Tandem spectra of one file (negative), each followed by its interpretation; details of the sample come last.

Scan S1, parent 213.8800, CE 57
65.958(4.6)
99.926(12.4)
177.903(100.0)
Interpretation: Reads as inorganic or metal-containing ion. (p = 0.80). Retention 9.0 min.

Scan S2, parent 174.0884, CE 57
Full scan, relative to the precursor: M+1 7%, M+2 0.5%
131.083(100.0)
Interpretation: [M-H]- of C6H13N3O3, probably Citrulline, NC(=O)NCCCC(N)C(=O)O. Class: Carboxylic acids and derivatives. (p = 0.88). Retention 8.8 min.
Chance of each structure for C6H13N3O3 [M-H]-: Citrulline, NC(=O)NCCCC(N)C(=O)O 88%; not listed 12%
Fragment ions: 131.083 C5H11N2O2-

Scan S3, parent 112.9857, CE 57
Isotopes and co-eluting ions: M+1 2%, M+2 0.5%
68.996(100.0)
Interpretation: [M-H]- of C2HF3O2, probably Trifluoroacetic acid, O=C(O)C(F)(F)F. Class: Carboxylic acids and derivatives. A better scan would help confirm this. (p = 0.72). Retention 9.0 min.
Chance of each structure for C2HF3O2 [M-H]-: Trifluoroacetic acid, O=C(O)C(F)(F)F 72%; not listed 28%
Fragment ions: 68.996 CF3-

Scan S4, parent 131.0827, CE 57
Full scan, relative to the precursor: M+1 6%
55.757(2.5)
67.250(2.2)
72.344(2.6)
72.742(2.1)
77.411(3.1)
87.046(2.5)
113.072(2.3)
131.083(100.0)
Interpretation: The ion is C5H11N2O2-. Possibly formed in the source. Retention 8.9 min.

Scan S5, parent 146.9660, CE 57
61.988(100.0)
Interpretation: Reads as inorganic or metal-containing ion. A better scan would help confirm this. (p = 0.78). Retention 9.0 min.

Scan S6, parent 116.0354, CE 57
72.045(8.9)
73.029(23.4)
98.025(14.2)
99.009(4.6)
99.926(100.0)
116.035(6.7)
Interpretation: The ion is C4H6NO3-. Much of the strong signal is not assigned to this ion. The spectrum may be mixed. Retention 9.0 min.

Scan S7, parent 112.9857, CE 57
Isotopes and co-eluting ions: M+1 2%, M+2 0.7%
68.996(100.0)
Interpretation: [M-H]- of C2HF3O2, probably Trifluoroacetic acid, O=C(O)C(F)(F)F. Class: Carboxylic acids and derivatives. (p = 0.76). Retention 8.9 min.
Chance of each structure for C2HF3O2 [M-H]-: Trifluoroacetic acid, O=C(O)C(F)(F)F 76%; not listed 24%
Fragment ions: 68.996 CF3-

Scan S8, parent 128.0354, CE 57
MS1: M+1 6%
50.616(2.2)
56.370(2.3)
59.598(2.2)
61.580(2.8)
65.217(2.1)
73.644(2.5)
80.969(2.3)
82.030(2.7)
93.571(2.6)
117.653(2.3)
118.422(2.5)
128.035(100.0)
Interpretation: The ion is C5H6NO3-. A better scan would help confirm this. Retention 9.0 min.

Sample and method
Source given for the study: Eggerthella lenta
Acquired on: Thermo Q Exactive HF hybrid Orbitrap
Run details: arg group: R; strain: 2243; material: Bacterial culture supernatant; time point: TP3; sample: R_2243_TP3i_3; time: 44
Dataset: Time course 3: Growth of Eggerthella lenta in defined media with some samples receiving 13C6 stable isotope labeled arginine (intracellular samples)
